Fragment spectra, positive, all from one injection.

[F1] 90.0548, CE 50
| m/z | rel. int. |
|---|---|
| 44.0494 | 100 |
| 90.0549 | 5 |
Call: Tentatively Alanine, CC(N)C(=O)O (C3H7NO2, [M+H]+). Class: Carboxylic acids and derivatives. Retention 11.8 min.
Candidates for C3H7NO2 [M+H]+, with the chance of each: Alanine, CC(N)C(=O)O 0.51; Sarcosine, CNCC(=O)O 0.13; other 0.36
Assigned peaks: 44.0494 C2H6N+ loss of CH2O2; 90.0549 precursor

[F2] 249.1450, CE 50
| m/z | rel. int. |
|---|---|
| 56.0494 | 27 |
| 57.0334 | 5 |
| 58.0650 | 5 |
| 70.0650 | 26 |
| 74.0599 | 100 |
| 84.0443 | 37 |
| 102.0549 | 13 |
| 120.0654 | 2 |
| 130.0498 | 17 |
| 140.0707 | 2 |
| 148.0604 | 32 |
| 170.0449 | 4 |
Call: Ion formula probably C10H21N2O5+. Class: Carboxylic acids and derivatives. The spectrum may be mixed. Retention 11.8 min.
Assigned peaks: 56.0494 C3H6N+; 57.0334 C3H5O+; 58.0650 C3H8N+; 70.0650 C4H8N+; 74.0599 C3H8NO+; 84.0443 C4H6NO+; 102.0549 C4H8NO2+; 130.0498 C5H8NO3+; 148.0604 C5H10NO4+

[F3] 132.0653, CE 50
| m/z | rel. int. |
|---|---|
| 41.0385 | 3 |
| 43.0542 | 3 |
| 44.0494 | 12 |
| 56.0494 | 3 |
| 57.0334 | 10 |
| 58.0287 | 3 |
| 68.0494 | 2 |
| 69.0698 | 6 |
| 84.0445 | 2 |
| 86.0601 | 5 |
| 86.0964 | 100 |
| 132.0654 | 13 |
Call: Ion formula C5H10NO3+; adduct and structure open. Some main peaks are unassigned, so the spectrum may be mixed. The spectrum may be mixed. Retention 11.8 min.

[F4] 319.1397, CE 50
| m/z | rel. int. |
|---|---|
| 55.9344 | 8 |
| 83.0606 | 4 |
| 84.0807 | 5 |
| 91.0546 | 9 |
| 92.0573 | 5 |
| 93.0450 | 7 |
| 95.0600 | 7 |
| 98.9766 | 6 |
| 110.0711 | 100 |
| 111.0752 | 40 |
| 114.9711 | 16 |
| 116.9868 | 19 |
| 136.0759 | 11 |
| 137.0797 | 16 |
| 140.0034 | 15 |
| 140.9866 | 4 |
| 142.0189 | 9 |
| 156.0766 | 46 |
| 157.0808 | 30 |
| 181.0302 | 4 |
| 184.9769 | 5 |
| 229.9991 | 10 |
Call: Tentatively YH dipeptide, NC(Cc1ccc(O)cc1)C(=O)NC(Cc1cnc[nH]1)C(=O)O or a related isomer (C15H18N4O4, [M+H]+). Class: Carboxylic acids and derivatives. Retention 11.8 min.
Candidates for C15H18N4O4 [M+H]+, with the chance of each: YH dipeptide, NC(Cc1ccc(O)cc1)C(=O)NC(Cc1cnc[nH]1)C(=O)O 0.63; histidyltyrosine, NC(Cc1cnc[nH]1)C(=O)NC(Cc1ccc(O)cc1)C(=O)O 0.06; other 0.31
Assigned peaks: 83.0606 C4H7N2+; 84.0807 C5H10N+; 91.0546 C7H7+; 93.0450 C5H5N2+; 95.0600 C5H7N2+; 110.0711 C5H8N3+; 136.0759 C8H10NO+; 156.0766 C6H10N3O2+

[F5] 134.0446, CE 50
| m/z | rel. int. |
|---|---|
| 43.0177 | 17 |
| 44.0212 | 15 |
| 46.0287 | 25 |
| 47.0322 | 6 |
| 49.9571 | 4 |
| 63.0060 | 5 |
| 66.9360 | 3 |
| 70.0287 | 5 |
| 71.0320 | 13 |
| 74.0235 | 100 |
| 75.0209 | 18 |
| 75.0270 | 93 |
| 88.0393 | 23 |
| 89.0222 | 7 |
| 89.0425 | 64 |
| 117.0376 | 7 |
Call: Likely Aspartic acid, NC(CC(=O)O)C(=O)O (C4H7NO4, [M+H]+). Some main peaks are unassigned, so the spectrum may be mixed. Retention 11.8 min.

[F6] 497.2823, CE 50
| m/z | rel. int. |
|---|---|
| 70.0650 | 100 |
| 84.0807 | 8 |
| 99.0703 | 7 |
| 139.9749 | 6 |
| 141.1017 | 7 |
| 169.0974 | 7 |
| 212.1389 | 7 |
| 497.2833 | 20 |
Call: Tentatively Enterostatin, CC(N)C(=O)N1CCCC1C(=O)NCC(=O)N1CCCC1C(=O)NC(CCCNC(=N)N)C(=O)O or a related isomer (C21H36N8O6, [M+H]+). A better scan would help confirm this. Retention 11.8 min.
Candidates for C21H36N8O6 [M+H]+, with the chance of each: Enterostatin, CC(N)C(=O)N1CCCC1C(=O)NCC(=O)N1CCCC1C(=O)NC(CCCNC(=N)N)C(=O)O 0.58; CC(NC(=O)C1CCCN1)C(=O)NCC(=O)N1CCCC1C(=O)NC(CCCNC(=N)N)C(=O)O (in silico) 0.03; other 0.39
Assigned peaks: 70.0650 C4H8N+; 84.0807 C5H10N+; 141.1017 C7H13N2O+; 169.0974 C8H13N2O2+; 212.1389 C10H18N3O2+; 497.2833 precursor

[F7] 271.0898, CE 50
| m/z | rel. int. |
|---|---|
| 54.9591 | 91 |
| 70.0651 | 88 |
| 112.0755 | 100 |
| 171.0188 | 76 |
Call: Ion formula C9H16N2NaO6+; adduct and structure open. Class: Carboxylic acids and derivatives. A better scan would help confirm this. Retention 11.8 min.
Candidates for C9H16N2O6 [M+Na]+, with the chance of each: Glu-Thr, CC(O)C(NC(=O)C(N)CCC(=O)O)C(=O)O 0.12; gamma-glutamylthreonine, CC(O)C(NC(=O)CCC(N)C(=O)O)C(=O)O 0.05; other 0.83
Assigned peaks: 70.0651 C4H8N+; 112.0755 C6H10NO+

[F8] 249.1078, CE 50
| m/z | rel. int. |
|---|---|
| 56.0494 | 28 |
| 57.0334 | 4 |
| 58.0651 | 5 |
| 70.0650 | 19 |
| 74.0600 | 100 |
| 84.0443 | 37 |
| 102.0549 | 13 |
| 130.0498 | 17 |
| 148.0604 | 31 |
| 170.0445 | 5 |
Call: Likely Thr-Glu, CC(O)C(N)C(=O)NC(CCC(=O)O)C(=O)O or a close isomer (C9H16N2O6, [M+H]+). Retention 11.8 min.
Candidates for C9H16N2O6 [M+H]+, with the chance of each: Thr-Glu, CC(O)C(N)C(=O)NC(CCC(=O)O)C(=O)O 0.72; other 0.28
Assigned peaks: 56.0494 C3H6N+; 58.0651 C3H8N+; 70.0650 C4H8N+; 74.0600 C3H8NO+; 84.0443 C4H6NO+; 102.0549 C4H8NO2+; 130.0498 C5H8NO3+; 148.0604 C5H10NO4+; 170.0445 C7H8NO4+ loss of C2H9NO2

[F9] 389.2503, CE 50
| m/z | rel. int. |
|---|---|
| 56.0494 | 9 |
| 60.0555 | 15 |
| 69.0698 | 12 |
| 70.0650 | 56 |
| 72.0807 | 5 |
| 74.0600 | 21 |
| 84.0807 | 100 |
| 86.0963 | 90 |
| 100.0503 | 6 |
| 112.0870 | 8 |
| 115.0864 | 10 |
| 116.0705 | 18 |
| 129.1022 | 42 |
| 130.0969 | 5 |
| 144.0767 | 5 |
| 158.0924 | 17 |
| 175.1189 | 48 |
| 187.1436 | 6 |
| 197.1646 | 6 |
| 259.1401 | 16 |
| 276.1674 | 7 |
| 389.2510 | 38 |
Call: Tentatively Ile-Thr-Arg, CCC(C)C(N)C(=O)NC(C(=O)NC(CCCN=C(N)N)C(=O)O)C(C)O or a related isomer (C16H32N6O5, [M+H]+). Class: Polypeptides. Retention 11.8 min.
Candidates for C16H32N6O5 [M+H]+, with the chance of each: Ile-Thr-Arg, CCC(C)C(N)C(=O)NC(C(=O)NC(CCCN=C(N)N)C(=O)O)C(C)O 0.33; leucylthreonylarginine, CC(C)CC(N)C(=O)NC(C(=O)NC(CCCN=C(N)N)C(=O)O)C(C)O 0.03; other 0.64
Assigned peaks: 56.0494 C3H6N+; 69.0698 C5H9+; 70.0650 C4H8N+; 72.0807 C4H10N+; 74.0600 C3H8NO+; 84.0807 C5H10N+; 86.0963 C5H12N+; 100.0503 C3H6N3O+; 112.0870 C5H10N3+; 115.0864 C5H11N2O+; 116.0705 C5H10NO2+; 129.1022 C6H13N2O+; 130.0969 C5H12N3O+; 144.0767 C5H10N3O2+; 158.0924 C6H12N3O2+; 175.1189 C6H15N4O2+; 187.1436 C9H19N2O2+; 197.1646 C11H21N2O+; 259.1401 C10H19N4O4+; 389.2510 precursor

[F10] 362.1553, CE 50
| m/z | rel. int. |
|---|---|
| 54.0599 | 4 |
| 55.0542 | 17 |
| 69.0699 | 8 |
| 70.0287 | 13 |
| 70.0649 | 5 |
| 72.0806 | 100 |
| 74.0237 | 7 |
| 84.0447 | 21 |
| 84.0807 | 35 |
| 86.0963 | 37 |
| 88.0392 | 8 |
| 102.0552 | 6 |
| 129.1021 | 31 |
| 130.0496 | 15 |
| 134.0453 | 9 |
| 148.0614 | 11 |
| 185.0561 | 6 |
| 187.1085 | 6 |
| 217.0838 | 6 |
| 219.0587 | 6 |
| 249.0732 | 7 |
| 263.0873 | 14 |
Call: Tentatively Val-Asp-Glu, CC(C)C(N)C(=O)NC(CC(=O)O)C(=O)NC(CCC(=O)O)C(=O)O or a related isomer (C14H23N3O8, [M+H]+). Retention 11.8 min.
Candidates for C14H23N3O8 [M+H]+, with the chance of each: Val-Asp-Glu, CC(C)C(N)C(=O)NC(CC(=O)O)C(=O)NC(CCC(=O)O)C(=O)O 0.62; other 0.38
Assigned peaks: 55.0542 C4H7+; 69.0699 C5H9+; 70.0287 C3H4NO+; 70.0649 C4H8N+; 72.0806 C4H10N+; 74.0237 C2H4NO2+; 84.0447 C4H6NO+; 84.0807 C5H10N+; 86.0963 C5H12N+; 88.0392 C3H6NO2+; 102.0552 C4H8NO2+; 129.1021 C6H13N2O+; 130.0496 C5H8NO3+; 134.0453 C4H8NO4+; 185.0561 C7H9N2O4+; 187.1085 C8H15N2O3+; 263.0873 C9H15N2O7+ loss of C5H9NO

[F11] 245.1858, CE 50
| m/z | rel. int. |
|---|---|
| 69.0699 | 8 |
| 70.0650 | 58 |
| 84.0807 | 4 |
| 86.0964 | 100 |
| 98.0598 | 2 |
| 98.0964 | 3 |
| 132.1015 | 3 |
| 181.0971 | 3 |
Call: Tentatively H-Leu-Ile-OH, CCC(C)C(NC(=O)C(N)CC(C)C)C(=O)O or a related isomer (C12H24N2O3, [M+H]+). Class: Carboxylic acids and derivatives. Retention 11.8 min.
Assigned peaks: 69.0699 C5H9+; 70.0650 C4H8N+; 84.0807 C5H10N+; 86.0964 C5H12N+

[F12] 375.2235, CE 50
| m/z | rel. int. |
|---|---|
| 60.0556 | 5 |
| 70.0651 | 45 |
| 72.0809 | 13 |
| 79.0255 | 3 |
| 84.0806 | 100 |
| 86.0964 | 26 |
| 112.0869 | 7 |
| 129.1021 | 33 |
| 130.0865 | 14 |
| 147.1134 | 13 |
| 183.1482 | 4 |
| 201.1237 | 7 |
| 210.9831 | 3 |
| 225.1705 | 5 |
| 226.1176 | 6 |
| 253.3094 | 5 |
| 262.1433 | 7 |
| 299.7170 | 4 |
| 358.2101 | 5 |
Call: Ion C16H31N4O6+, likely [M+H]+ of C16H30N4O6; structure open. Retention 11.8 min.
Candidates for C16H30N4O6 [M+H]+, with the chance of each: isoleucylaspartyllysine, CCC(C)C(N)C(=O)NC(CC(=O)O)C(=O)NC(CCCCN)C(=O)O 0.24; leucylaspartyllysine, CC(C)CC(N)C(=O)NC(CC(=O)O)C(=O)NC(CCCCN)C(=O)O 0.07; other 0.69
Assigned peaks: 70.0651 C4H8N+; 72.0809 C4H10N+; 84.0806 C5H10N+; 86.0964 C5H12N+; 112.0869 C5H10N3+; 129.1021 C6H13N2O+; 130.0865 C6H12NO2+; 147.1134 C6H15N2O2+; 183.1482 C10H19N2O+; 201.1237 C9H17N2O3+; 225.1705 C11H21N4O+; 226.1176 C10H16N3O3+; 262.1433 C15H20NO3+

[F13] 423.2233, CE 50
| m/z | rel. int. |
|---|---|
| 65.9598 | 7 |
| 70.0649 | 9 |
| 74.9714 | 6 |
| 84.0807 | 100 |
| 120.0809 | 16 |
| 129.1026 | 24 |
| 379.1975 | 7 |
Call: Tentatively Lys-Phe-Glu, NCCCCC(N)C(=O)NC(Cc1ccccc1)C(=O)NC(CCC(=O)O)C(=O)O or a related isomer (C20H30N4O6, [M+H]+). Retention 11.8 min.
Candidates for C20H30N4O6 [M+H]+, with the chance of each: Lys-Phe-Glu, NCCCCC(N)C(=O)NC(Cc1ccccc1)C(=O)NC(CCC(=O)O)C(=O)O 0.68; other 0.32
Assigned peaks: 70.0649 C4H8N+; 84.0807 C5H10N+; 120.0809 C8H10N+; 129.1026 C6H13N2O+; 379.1975 C18H27N4O5+ loss of C2H4O

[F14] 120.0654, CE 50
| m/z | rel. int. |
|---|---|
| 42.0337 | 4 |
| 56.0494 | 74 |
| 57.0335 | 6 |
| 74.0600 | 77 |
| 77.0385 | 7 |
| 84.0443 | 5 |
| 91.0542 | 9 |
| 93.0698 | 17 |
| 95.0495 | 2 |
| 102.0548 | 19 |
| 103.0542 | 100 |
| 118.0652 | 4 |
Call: Ion C4H10NO3+, likely [M+H]+ of C4H9NO3; structure open. Class: Carboxylic acids and derivatives. Retention 11.8 min.
Candidates for C4H9NO3 [M+H]+, with the chance of each: threonine, CC(O)C(N)C(=O)O 0.30; O=C(O)CNCCO 0.07; other 0.63
Assigned peaks: 56.0494 C3H6N+ loss of CH2O2 + H2O; 57.0335 C3H5O+ loss of CH5NO2; 74.0600 C3H8NO+ loss of CH2O2; 84.0443 C4H6NO+ loss of 2 H2O; 102.0548 C4H8NO2+ loss of H2O

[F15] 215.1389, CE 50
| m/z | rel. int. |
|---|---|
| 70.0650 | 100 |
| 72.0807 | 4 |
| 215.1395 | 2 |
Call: Likely H-Pro-Val-OH, CC(C)C(NC(=O)C1CCCN1)C(=O)O or a close isomer (C10H18N2O3, [M+H]+). Class: Carboxylic acids and derivatives. Retention 11.8 min.
Candidates for C10H18N2O3 [M+H]+, with the chance of each: H-Pro-Val-OH, CC(C)C(NC(=O)C1CCCN1)C(=O)O 0.78; other 0.22
Assigned peaks: 70.0650 C4H8N+; 72.0807 C4H10N+; 215.1395 precursor

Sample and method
Organism: Escherichia coli
Acquired on: Thermo Orbitrap Exploris 240
Sample metadata: dose: 4x MIC; material: culture supernatant; time: 0 h; strain: clinical isolate
Project: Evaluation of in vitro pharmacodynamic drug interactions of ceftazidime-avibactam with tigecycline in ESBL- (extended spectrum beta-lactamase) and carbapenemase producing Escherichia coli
